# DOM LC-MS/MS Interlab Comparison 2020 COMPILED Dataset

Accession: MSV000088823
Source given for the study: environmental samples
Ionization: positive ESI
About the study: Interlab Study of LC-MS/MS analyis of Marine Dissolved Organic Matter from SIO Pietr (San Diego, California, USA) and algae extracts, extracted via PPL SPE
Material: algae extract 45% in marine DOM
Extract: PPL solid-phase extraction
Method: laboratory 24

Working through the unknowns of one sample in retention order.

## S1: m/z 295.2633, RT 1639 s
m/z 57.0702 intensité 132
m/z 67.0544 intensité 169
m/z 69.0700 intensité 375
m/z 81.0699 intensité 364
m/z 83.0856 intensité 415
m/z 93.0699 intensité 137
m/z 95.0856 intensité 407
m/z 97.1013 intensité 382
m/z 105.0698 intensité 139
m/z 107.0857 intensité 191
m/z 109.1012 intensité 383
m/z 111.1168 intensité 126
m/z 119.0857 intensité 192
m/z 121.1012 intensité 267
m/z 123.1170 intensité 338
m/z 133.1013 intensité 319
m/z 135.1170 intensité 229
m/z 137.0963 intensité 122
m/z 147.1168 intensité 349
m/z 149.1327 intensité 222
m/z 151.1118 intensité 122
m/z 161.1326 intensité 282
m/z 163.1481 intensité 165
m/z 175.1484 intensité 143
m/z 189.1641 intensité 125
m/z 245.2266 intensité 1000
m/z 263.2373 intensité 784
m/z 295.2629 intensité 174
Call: A weak lead: FA 18:1;O methyl ester, C19H36O3, [M+H-H2O]+. (p = 0.66).
Assigned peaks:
  m/z 57.0702 C4H9+
  m/z 67.0544 C5H7+
  m/z 69.0700 C5H9+
  m/z 81.0699 C6H9+
  m/z 83.0856 C6H11+
  m/z 93.0699 C7H9+
  m/z 95.0856 C7H11+
  m/z 97.1013 C7H13+
  m/z 105.0698 C8H9+
  m/z 107.0857 C8H11+
  m/z 109.1012 C8H13+
  m/z 111.1168 C8H15+
  m/z 119.0857 C9H11+
  m/z 121.1012 C9H13+
  m/z 123.1170 C9H15+
  m/z 133.1013 C10H13+
  m/z 135.1170 C10H15+
  m/z 137.0963 C9H13O+
  m/z 147.1168 C11H15+
  m/z 149.1327 C11H17+
  m/z 151.1118 C10H15O+
  m/z 161.1326 C12H17+
  m/z 163.1481 C12H19+
  m/z 245.2266 C18H29+ (CH6O2 lost)
  m/z 263.2373 C18H31O+ (CH4O lost)
  m/z 295.2629 C19H35O2+ (precursor)

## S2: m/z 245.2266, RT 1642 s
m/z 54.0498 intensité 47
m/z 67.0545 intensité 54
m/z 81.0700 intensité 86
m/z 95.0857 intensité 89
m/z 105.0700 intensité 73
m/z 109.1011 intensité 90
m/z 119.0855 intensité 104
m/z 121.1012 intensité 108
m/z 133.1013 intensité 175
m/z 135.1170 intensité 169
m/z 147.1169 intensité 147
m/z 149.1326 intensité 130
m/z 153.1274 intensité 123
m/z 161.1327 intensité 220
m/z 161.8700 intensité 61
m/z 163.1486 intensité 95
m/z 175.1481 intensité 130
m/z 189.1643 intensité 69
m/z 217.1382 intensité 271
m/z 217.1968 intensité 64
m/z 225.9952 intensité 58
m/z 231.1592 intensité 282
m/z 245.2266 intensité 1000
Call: Ion formula probably C18H29+. (p = 0.71).
Assigned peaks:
  m/z 67.0545 C5H7+
  m/z 81.0700 C6H9+
  m/z 95.0857 C7H11+
  m/z 105.0700 C8H9+
  m/z 109.1011 C8H13+
  m/z 119.0855 C9H11+
  m/z 121.1012 C9H13+
  m/z 133.1013 C10H13+
  m/z 135.1170 C10H15+
  m/z 147.1169 C11H15+ (C7H14 lost)
  m/z 149.1326 C11H17+ (C7H12 lost)
  m/z 161.1327 C12H17+ (C6H12 lost)
  m/z 163.1486 C12H19+ (C6H10 lost)
  m/z 175.1481 C13H19+ (C5H10 lost)
  m/z 189.1643 C14H21+ (C4H8 lost)
  m/z 245.2266 C18H29+ (precursor)

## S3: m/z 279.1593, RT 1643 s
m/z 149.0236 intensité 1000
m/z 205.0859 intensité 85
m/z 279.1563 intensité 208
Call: Tentatively Dibutyl phthalate, CCCCOC(=O)c1ccccc1C(=O)OCCCC or a related isomer (C16H22O4, [M+H]+). Likely class: Benzene and substituted derivatives. (p = 0.55).
Possible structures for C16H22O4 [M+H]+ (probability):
  Dibutyl phthalate, CCCCOC(=O)c1ccccc1C(=O)OCCCC (0.21)
  none of these (0.79)
Assigned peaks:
  m/z 149.0236 C8H5O3+
  m/z 205.0859 C12H13O3+ (C4H10O lost)
  m/z 279.1563 C16H23O4+ (precursor)

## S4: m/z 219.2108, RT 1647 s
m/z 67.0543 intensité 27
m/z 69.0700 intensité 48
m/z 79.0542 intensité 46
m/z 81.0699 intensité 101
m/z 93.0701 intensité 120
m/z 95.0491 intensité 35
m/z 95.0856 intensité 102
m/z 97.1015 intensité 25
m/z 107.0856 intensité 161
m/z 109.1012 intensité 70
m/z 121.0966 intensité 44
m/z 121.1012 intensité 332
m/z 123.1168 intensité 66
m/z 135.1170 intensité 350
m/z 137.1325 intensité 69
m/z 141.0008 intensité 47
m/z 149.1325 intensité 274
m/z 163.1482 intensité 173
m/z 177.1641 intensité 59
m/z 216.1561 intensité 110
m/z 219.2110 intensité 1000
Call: The ion is C16H27+. A better scan would help confirm this. (p = 0.98).
Assigned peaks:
  m/z 67.0543 C5H7+
  m/z 69.0700 C5H9+
  m/z 79.0542 C6H7+
  m/z 81.0699 C6H9+
  m/z 93.0701 C7H9+
  m/z 95.0856 C7H11+
  m/z 97.1015 C7H13+
  m/z 107.0856 C8H11+
  m/z 109.1012 C8H13+
  m/z 121.1012 C9H13+ (C7H14 lost)
  m/z 123.1168 C9H15+ (C7H12 lost)
  m/z 135.1170 C10H15+ (C6H12 lost)
  m/z 137.1325 C10H17+ (C6H10 lost)
  m/z 149.1325 C11H17+ (C5H10 lost)
  m/z 163.1482 C12H19+ (C4H8 lost)
  m/z 177.1641 C13H21+ (C3H6 lost)
  m/z 219.2110 C16H27+ (precursor)

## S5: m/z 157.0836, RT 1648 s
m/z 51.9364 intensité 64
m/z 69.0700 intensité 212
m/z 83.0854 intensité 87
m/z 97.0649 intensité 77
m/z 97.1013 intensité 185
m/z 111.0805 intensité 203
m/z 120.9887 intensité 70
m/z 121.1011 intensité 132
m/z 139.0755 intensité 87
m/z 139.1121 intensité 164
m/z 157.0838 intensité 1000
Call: Ion formula probably C6H14NaO3+. A better scan would help confirm this.

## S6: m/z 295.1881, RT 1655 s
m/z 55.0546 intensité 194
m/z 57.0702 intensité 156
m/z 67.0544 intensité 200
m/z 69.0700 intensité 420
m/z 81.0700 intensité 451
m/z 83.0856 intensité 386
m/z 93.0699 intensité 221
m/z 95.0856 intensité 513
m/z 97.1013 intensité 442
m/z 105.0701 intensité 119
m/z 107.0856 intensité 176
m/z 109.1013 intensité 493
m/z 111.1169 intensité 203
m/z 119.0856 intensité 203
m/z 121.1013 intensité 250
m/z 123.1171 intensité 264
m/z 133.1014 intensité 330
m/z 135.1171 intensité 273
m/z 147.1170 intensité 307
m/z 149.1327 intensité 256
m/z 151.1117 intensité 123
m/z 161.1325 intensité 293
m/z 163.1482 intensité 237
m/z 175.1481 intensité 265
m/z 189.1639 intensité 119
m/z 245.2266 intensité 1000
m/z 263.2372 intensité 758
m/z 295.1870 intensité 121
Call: Low-mass fragments fit 123.1171 C9H15+, 111.1169 C8H15+, 109.1013 C8H13+, 97.1013 C7H13+, 95.0856 C7H11+, 93.0699 C7H9+, 83.0856 C6H11+, 81.0700 C6H9+, 69.0700 C5H9+, 67.0544 C5H7+, 57.0702 C4H9+, 55.0546 C4H7+.

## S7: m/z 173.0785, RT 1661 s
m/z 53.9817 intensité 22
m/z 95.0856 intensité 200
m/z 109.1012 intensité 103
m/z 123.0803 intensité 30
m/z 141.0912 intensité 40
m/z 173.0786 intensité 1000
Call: No confident match or formula.

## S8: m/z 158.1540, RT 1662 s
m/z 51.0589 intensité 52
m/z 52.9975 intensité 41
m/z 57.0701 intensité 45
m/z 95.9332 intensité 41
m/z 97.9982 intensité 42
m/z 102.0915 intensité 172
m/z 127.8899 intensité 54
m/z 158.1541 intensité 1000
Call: Ion C9H20NO+, likely [M+H]+ of C9H19NO; structure open.

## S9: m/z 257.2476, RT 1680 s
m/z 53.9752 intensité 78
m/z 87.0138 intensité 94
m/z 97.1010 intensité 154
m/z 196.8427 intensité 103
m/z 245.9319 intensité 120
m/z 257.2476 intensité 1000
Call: Ion formula probably C16H33O2+.

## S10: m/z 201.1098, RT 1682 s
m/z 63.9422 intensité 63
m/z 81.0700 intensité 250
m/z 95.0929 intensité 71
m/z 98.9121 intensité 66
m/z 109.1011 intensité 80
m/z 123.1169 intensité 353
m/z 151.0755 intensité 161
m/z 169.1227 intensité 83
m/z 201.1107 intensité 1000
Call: No confident match or formula.

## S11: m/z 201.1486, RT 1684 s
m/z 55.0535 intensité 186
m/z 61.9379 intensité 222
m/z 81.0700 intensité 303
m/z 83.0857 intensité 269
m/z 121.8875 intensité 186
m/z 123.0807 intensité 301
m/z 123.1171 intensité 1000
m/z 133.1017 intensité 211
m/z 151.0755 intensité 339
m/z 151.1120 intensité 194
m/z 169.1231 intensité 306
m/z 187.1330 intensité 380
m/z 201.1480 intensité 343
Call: Ion C11H21O3+, likely [M+H]+ of C11H20O3; structure open. (p = 0.84).
Assigned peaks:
  m/z 55.0535 C4H7+
  m/z 81.0700 C6H9+
  m/z 83.0857 C6H11+
  m/z 123.0807 C8H11O+ (C3H10O2 lost)
  m/z 123.1171 C9H15+ (C2H6O3 lost)
  m/z 133.1017 C10H13+ (CH8O3 lost)
  m/z 151.1120 C10H15O+ (CH6O2 lost)
  m/z 169.1231 C10H17O2+ (CH4O lost)
  m/z 187.1330 C10H19O3+ (CH2 lost)
  m/z 201.1480 C11H21O3+ (precursor)

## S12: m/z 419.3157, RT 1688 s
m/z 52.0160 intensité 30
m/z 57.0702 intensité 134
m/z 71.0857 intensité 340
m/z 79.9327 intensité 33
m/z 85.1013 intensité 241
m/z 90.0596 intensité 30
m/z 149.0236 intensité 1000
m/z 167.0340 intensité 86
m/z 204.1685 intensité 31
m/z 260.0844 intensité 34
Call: Ranked ion formulas (unconfirmed): C26H43O4+, score 0.88. If C26H43O4+: fragment formulas: 167.0340 C8H7O4+, 149.0236 C8H5O3+, 85.1013 C6H13+, 71.0857 C5H11+, 57.0702 C4H9+. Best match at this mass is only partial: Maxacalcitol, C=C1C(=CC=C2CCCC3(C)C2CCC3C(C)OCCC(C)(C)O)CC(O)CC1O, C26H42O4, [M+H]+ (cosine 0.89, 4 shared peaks).

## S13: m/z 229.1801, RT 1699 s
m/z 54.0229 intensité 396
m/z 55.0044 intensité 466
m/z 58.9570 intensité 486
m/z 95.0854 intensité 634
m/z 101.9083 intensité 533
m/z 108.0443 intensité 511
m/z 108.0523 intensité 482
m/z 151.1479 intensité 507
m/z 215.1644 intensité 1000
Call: Ion formula probably C13H25O3+.

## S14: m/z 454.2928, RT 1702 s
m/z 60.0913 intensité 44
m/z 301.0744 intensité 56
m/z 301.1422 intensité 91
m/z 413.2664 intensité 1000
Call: Ion formula probably C21H45NO7P+. Likely class: Glycerophospholipids. (p = 0.89).
Assigned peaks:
  m/z 301.1422 C11H26O7P+
  m/z 413.2664 C19H42O7P+ (C2H3N lost)

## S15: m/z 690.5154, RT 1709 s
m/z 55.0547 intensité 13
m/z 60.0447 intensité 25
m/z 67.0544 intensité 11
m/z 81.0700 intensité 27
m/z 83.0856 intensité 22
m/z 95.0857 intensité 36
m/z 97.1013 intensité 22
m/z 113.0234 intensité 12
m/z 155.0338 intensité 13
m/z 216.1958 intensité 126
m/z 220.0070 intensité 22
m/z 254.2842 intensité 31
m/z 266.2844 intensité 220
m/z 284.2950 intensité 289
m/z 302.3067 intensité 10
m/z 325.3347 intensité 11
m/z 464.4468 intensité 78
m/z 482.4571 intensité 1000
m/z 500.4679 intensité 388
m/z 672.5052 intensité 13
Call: Likely the lipid HexCer 31:1;O4 (C37H71NO10, [M+H]+). (p = 0.80).
Assigned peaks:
  m/z 216.1958 C12H26NO2+
  m/z 266.2844 C18H36N+
  m/z 284.2950 C18H38NO+
  m/z 464.4468 C30H58NO2+
  m/z 482.4571 C30H60NO3+
  m/z 500.4679 C30H62NO4+

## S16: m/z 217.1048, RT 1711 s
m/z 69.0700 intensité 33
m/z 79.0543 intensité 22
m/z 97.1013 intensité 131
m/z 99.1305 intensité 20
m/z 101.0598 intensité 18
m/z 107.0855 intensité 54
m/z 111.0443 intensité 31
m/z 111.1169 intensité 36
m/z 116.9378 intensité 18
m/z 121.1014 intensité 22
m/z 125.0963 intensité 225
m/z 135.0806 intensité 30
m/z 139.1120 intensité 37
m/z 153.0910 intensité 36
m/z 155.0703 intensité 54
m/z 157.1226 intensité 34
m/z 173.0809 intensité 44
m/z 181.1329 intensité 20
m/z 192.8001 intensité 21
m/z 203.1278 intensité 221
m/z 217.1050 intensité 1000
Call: Low-mass fragments fit 173.0809 C8H13O4+, 107.0855 C8H11+, 79.0543 C6H7+.

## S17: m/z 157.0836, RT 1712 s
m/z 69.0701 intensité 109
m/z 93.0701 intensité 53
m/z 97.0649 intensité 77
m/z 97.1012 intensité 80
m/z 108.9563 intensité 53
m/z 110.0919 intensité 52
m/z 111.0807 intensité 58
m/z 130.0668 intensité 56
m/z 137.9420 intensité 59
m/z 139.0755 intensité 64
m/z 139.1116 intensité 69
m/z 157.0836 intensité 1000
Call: Ion formula probably C6H14NaO3+. The call may need more than this one scan.

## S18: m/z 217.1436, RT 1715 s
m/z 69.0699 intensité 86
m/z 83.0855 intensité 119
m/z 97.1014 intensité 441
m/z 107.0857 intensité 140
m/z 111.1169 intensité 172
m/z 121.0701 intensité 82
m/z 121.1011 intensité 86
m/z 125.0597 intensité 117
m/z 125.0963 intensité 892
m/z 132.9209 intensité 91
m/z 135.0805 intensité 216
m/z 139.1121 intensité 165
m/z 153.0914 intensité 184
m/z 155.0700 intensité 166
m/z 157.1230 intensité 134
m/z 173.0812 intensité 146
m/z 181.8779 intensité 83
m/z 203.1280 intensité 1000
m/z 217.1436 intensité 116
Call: Tentatively Dimethyl azelate, COC(=O)CCCCCCCC(=O)OC or a related isomer (C11H20O4, [M+H]+). (p = 0.52).
Possible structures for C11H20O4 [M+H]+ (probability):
  Dimethyl azelate, COC(=O)CCCCCCCC(=O)OC (0.39)
  10-Methoxy-10-oxodecanoic acid, COC(=O)CCCCCCCCC(=O)O (0.04)
  none of these (0.57)
Assigned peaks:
  m/z 69.0699 C5H9+
  m/z 83.0855 C6H11+
  m/z 97.1014 C7H13+
  m/z 107.0857 C8H11+
  m/z 111.1169 C8H15+
  m/z 121.1011 C9H13+ (C2H8O4 lost)
  m/z 125.0963 C8H13O+ (C3H8O3 lost)
  m/z 135.0805 C9H11O+ (C2H10O3 lost)
  m/z 139.1121 C9H15O+ (C2H6O3 lost)
  m/z 153.0914 C9H13O2+ (C2H8O2 lost)
  m/z 155.0700 C8H11O3+ (C3H10O lost)
  m/z 157.1230 C9H17O2+ (C2H4O2 lost)
  m/z 173.0812 C8H13O4+ (C3H8 lost)
  m/z 203.1280 C10H19O4+ (CH2 lost)
  m/z 217.1436 C11H21O4+ (precursor)

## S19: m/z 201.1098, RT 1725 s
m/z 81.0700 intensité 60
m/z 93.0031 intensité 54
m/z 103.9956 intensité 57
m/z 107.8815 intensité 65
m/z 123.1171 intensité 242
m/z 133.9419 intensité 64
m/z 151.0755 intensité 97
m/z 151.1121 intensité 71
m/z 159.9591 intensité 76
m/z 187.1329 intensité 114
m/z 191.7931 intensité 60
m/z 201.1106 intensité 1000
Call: Ion formula probably C8H18NaO4+. A better scan would help confirm this.
